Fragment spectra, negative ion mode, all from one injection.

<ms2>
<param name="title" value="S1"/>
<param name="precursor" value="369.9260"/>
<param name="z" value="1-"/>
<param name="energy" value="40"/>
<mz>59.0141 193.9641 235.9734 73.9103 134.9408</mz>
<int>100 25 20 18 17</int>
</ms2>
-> Reads as inorganic or metal-containing ion. Retention 10.5 min.

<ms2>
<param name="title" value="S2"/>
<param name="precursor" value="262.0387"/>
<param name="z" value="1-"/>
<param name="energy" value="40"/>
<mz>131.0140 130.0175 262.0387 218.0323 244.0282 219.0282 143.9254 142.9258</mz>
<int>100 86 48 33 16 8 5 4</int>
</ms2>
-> Reads as metal adduct ion. Retention 10.5 min.

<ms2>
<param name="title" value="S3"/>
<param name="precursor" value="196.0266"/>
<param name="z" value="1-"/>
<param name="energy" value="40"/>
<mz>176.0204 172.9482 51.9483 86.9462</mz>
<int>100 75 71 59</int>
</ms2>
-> Reads as inorganic or metal-containing ion. Retention 10.5 min.

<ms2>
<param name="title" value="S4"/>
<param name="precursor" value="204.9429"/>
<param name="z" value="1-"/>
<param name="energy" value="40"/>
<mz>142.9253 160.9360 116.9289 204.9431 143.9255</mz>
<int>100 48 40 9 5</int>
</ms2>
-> Reads as inorganic or metal-containing ion. Retention 10.5 min.

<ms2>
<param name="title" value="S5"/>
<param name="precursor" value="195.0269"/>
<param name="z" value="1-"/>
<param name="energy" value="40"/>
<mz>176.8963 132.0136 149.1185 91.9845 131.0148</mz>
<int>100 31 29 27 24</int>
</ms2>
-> Reads as inorganic or metal-containing ion. A better scan would help confirm this. Retention 10.5 min.

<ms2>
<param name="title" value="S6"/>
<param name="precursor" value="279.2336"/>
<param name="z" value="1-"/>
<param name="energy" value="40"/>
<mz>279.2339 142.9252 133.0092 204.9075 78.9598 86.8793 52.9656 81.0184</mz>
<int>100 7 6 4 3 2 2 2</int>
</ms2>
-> Best ion formula, uncertain: C18H31O2-. Retention 10.5 min.

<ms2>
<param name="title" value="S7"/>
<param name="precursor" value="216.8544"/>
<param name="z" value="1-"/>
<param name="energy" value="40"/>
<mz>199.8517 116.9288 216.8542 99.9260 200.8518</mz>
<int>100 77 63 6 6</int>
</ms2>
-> Reads as inorganic or metal-containing ion. Retention 10.5 min.

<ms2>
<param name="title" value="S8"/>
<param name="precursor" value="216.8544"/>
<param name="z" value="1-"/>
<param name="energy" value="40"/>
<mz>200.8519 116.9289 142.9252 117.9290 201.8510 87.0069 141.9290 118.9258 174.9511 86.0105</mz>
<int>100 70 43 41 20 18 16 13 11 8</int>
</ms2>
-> Reads as inorganic or metal-containing ion. Retention 10.5 min.

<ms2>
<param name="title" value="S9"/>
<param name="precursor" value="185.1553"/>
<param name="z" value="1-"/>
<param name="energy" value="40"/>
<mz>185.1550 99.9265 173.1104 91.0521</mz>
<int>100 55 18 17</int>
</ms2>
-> The ion is C11H21O2-. Retention 10.5 min.

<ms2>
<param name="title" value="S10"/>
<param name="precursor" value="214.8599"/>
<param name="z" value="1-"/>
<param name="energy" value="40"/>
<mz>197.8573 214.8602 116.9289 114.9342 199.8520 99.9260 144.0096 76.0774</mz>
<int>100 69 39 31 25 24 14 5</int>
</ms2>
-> Reads as inorganic or metal-containing ion. The spectrum may be mixed. Retention 10.5 min.

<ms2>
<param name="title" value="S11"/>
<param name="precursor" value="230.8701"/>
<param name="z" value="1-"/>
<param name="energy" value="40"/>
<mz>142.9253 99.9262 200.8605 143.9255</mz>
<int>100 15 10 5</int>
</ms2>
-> Reads as inorganic or metal-containing ion. Retention 10.6 min.

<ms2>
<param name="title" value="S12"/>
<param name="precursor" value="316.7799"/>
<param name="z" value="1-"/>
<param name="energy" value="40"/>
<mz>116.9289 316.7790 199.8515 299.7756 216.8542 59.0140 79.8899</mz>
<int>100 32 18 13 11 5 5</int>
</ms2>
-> Reads as inorganic or metal-containing ion. Retention 10.6 min.

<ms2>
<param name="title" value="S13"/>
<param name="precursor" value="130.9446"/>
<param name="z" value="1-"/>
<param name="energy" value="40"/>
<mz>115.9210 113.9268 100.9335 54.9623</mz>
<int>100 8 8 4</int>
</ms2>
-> Reads as inorganic or metal-containing ion. Retention 10.6 min.

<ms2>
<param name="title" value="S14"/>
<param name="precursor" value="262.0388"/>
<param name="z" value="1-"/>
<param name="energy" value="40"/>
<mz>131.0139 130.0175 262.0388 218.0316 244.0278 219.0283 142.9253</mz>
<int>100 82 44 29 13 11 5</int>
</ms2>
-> Reads as metal adduct ion. Retention 10.7 min.

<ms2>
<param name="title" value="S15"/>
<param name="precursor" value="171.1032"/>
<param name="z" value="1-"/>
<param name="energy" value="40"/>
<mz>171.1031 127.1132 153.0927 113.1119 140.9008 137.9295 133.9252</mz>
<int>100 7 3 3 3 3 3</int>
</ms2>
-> The ion is C9H15O3-. Retention 10.7 min.

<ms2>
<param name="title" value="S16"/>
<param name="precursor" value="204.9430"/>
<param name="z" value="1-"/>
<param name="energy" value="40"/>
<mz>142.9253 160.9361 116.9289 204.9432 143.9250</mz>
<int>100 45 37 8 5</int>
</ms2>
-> Reads as inorganic or metal-containing ion. Retention 10.7 min.

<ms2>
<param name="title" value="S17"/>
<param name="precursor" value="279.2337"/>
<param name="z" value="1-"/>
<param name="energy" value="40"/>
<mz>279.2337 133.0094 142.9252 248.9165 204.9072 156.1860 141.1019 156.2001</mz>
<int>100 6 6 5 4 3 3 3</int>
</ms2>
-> The ion is C18H31O2-. Retention 10.7 min.

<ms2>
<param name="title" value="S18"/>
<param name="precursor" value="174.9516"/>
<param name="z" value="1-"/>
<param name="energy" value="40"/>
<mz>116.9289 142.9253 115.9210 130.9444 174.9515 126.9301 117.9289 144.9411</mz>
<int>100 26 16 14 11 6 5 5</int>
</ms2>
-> Reads as inorganic or metal-containing ion. Retention 10.7 min.

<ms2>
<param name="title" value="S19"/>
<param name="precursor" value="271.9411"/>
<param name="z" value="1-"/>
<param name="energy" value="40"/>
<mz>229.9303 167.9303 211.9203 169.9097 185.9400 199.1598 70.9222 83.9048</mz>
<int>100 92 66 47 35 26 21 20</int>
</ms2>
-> Reads as inorganic or metal-containing ion. Retention 10.7 min.

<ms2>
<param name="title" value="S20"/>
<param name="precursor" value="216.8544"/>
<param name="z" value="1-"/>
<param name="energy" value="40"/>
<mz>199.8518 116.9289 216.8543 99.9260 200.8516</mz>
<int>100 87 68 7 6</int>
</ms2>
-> Reads as inorganic or metal-containing ion. Retention 10.7 min.

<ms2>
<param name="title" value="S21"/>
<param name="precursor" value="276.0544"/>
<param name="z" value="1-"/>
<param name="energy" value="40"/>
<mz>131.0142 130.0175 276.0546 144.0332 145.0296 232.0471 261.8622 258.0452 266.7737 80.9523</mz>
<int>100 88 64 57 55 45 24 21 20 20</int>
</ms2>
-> Candidate ion formulas, none certain: C13H11ClN3O2- (score 0.40, explains 57%). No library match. Retention 10.7 min.

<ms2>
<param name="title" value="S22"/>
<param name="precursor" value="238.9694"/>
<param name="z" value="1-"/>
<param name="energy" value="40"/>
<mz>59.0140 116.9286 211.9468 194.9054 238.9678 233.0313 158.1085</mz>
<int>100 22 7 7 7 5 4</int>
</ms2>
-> Candidate ion formulas, none certain: C6H7O6S2- (score 0.29, explains 38%). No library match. Retention 10.7 min.

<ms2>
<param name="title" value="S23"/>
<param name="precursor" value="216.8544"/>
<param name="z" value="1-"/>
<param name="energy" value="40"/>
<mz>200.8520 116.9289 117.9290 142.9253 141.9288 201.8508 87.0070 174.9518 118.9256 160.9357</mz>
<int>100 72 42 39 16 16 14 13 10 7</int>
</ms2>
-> Reads as inorganic or metal-containing ion. Retention 10.7 min.

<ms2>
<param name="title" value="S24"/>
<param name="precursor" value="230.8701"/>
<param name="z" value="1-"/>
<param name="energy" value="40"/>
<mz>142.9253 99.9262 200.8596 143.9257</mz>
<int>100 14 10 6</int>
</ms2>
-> Reads as inorganic or metal-containing ion. Retention 10.7 min.

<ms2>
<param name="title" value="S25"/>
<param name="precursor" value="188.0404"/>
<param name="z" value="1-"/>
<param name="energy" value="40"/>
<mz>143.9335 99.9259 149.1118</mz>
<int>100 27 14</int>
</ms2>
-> Reads as inorganic or metal-containing ion. A better scan would help confirm this. Retention 10.7 min.

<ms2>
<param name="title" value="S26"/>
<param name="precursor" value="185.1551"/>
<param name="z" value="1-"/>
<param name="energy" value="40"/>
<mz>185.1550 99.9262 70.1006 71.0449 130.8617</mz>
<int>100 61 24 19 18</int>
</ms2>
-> Ion C11H21O2-, likely [M-H]- of C11H22O2; structure open. The spectrum may be mixed. Retention 10.8 min.

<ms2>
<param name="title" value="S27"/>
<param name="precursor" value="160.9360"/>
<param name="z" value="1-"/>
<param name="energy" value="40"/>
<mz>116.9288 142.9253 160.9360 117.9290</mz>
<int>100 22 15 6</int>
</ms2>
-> Reads as inorganic or metal-containing ion. Retention 10.8 min.

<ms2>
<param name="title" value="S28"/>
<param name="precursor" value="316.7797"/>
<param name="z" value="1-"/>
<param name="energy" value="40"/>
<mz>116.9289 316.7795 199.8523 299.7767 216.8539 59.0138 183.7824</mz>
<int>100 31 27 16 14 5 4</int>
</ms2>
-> Reads as inorganic or metal-containing ion. Retention 10.8 min.

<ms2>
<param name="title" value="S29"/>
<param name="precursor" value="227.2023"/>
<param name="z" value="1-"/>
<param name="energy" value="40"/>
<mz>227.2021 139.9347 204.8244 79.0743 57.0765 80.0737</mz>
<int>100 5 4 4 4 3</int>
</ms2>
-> Best ion formula, uncertain: C14H27O2-. Retention 10.8 min.

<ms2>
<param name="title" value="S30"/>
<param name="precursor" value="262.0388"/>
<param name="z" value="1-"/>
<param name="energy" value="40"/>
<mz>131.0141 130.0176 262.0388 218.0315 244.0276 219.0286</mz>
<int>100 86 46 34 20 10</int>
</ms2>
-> Reads as metal adduct ion. Retention 10.8 min.

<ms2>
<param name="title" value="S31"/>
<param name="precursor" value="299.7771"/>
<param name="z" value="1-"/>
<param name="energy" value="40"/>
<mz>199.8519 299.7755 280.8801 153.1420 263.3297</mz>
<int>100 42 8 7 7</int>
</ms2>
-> Reads as inorganic or metal-containing ion. Retention 10.8 min.

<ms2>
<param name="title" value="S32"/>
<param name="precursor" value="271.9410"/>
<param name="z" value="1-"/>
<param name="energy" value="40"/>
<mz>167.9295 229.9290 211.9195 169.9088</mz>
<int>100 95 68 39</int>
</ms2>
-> Reads as inorganic or metal-containing ion. Retention 10.9 min.

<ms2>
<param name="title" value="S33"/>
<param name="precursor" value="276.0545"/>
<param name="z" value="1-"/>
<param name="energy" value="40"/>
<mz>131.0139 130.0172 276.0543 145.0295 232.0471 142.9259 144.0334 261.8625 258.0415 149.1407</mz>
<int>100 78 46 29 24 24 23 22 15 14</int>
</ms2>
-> Candidate ion formulas, none certain: C13H11ClN3O2- (score 0.21, explains 53%). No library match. Retention 10.9 min.

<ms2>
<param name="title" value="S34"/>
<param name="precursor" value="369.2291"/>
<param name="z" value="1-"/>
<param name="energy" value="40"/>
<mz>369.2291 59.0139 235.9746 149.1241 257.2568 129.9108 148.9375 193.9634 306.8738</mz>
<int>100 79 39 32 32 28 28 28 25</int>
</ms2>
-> Best ion formula, uncertain: C20H33O6-. Much of the strong signal is not assigned to this ion. Retention 10.9 min.

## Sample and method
MS platform: Thermo Q Exactive HF hybrid Orbitrap
Preparation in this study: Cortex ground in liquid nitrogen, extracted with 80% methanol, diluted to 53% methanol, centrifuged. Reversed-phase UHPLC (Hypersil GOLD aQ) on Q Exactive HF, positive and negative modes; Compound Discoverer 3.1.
This injection: run type: pooled QC; material: Brain cortex; chromatography: Reversed phase; Thermo Hypersil GOLD aQ (100 x 2.1mm,1.9um)
Study: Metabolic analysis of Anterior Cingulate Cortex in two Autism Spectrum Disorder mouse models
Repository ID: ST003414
